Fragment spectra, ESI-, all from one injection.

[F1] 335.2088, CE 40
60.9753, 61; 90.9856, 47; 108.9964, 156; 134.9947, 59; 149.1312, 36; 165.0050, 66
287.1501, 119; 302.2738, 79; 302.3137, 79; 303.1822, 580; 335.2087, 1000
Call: Precursor loses CH4O to 303.1822. Tentative formulas, best first: C16H31O7- (42% of fragment height). If right, neutral C16H32O7, [M-H]-. Under C16H31O7-: main product ions: 303.1822 C15H27O6-, 287.1501 C14H23O6-, 165.0050 C4H5O7-, 134.9947 C3H3O6-. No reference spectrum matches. tR 16.8 min.

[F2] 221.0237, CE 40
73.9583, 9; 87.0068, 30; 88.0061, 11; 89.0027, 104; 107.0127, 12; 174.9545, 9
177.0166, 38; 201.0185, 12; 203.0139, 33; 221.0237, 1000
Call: Precursor loses H2O to 203.0139, HF to 201.0185. Formula: undetermined. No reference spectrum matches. tR 16.8 min.

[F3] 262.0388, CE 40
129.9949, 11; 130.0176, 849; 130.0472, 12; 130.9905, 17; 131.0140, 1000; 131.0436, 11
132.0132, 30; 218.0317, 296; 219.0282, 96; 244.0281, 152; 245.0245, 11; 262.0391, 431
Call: Likely metal adduct ion. tR 16.8 min.

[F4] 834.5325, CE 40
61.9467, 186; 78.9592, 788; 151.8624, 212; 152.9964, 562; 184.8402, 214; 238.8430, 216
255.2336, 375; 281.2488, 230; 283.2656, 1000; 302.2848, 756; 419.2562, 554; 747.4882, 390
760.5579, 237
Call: Tentatively the lipid PS 40:6 (C46H78NO10P, [M-H]-). A better scan would help confirm this. tR 16.8 min.
Fragment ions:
283.2656 = C18H35O2-
281.2488 = C18H33O2-
255.2336 = C16H31O2-
152.9964 = C3H6O5P-
78.9592 = O3P-

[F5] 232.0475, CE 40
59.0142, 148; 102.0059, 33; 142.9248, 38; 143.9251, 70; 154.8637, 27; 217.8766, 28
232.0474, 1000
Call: Ion formula probably C8H10NO7-. A better scan would help confirm this. tR 16.7 min.

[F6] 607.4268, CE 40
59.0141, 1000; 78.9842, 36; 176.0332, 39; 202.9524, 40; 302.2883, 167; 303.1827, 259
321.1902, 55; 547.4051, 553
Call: Precursor loses C2H4O2 to 547.4051. Formula: undetermined. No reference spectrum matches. tR 16.8 min.

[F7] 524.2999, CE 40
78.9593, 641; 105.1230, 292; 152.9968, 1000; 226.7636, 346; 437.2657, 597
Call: Tentatively the lipid LPS 18:0 (C24H48NO9P, [M-H]-). tR 16.8 min.
Fragment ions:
152.9968 = C3H6O5P-
78.9593 = O3P-

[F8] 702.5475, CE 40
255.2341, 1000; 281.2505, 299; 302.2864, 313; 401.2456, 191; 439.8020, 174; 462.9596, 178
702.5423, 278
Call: Ion C39H77NO7P-, likely [M-H]- of C39H78NO7P; structure open. Likely class: Glycerophospholipids. A better scan would help confirm this. tR 16.7 min.
Fragment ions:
702.5423 = precursor
302.2864 = C21H36N-
255.2341 = C16H31O2-

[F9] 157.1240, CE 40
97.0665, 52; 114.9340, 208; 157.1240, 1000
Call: Ion C9H17O2-, likely [M-H]- of C9H18O2; structure open. tR 16.7 min.

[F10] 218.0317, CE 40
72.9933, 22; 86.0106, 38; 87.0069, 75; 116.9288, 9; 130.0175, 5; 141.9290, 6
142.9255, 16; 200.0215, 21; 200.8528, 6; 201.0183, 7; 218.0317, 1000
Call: Likely inorganic or metal-containing ion. A better scan would help confirm this. tR 16.8 min.

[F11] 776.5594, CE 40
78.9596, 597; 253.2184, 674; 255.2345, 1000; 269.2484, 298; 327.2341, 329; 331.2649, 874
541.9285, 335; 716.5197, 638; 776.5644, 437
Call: Tentatively the lipid PE O-40:6 (C45H80NO7P, [M-H]-). A better scan would help confirm this. tR 16.7 min.
Fragment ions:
776.5644 = precursor
331.2649 = C22H35O2-
327.2341 = C22H31O2-
255.2345 = C16H31O2-
253.2184 = C16H29O2-
78.9596 = O3P-

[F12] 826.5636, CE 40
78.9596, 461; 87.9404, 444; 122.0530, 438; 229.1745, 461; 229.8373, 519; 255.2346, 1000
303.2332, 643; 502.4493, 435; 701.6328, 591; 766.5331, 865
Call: Tentatively the lipid PC 36:4 (C44H80NO8P, [M+HCOO]-). tR 16.7 min.

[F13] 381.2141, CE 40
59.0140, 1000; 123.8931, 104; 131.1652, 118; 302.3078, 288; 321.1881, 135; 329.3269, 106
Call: Tentative formulas, best first: C17H33O9- (35% of fragment height). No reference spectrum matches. tR 16.8 min.

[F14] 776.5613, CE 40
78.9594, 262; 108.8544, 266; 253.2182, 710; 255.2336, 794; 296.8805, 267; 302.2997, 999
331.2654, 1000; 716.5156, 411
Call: Tentatively the lipid PE O-40:6 (C45H80NO7P, [M-H]-). A better scan would help confirm this. tR 16.7 min.
Fragment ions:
716.5156 = C43H73O6P-•
331.2654 = C22H35O2-
255.2336 = C16H31O2-
253.2182 = C16H29O2-
78.9594 = O3P-

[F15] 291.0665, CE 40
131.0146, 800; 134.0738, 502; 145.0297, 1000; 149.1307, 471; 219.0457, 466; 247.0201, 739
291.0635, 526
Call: Ion formula probably C18H11O4-. A better scan would help confirm this. The spectrum may be mixed. tR 16.8 min.
Fragment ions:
145.0297 = C9H5O2- (loss of C9H6O2)

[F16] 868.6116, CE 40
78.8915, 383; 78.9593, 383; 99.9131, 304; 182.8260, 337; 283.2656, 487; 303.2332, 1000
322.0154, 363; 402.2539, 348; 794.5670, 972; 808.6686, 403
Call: Ion C48H87NO10P-, likely [M+CH3COO]- of C46H84NO8P; structure open. tR 16.7 min.

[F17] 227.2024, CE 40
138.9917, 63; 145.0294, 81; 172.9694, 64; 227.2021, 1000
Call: Ion formula C14H27O2-; adduct and structure open. tR 16.8 min.

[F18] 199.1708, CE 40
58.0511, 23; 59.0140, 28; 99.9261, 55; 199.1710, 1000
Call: Ion C12H23O2-, likely [M-H]- of C12H24O2; structure open. tR 16.8 min.

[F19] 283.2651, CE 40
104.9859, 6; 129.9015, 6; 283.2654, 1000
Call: Ion formula C18H35O2-; adduct and structure open. A better scan would help confirm this. tR 16.7 min.

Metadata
Instrument: Thermo Q Exactive HF hybrid Orbitrap
Study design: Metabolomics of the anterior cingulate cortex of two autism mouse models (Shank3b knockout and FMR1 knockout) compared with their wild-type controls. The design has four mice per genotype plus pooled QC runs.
Run type: pooled QC
Run details: chromatography: Reversed phase; Thermo Hypersil GOLD aQ (100 x 2.1mm,1.9um); material: Brain cortex
Title: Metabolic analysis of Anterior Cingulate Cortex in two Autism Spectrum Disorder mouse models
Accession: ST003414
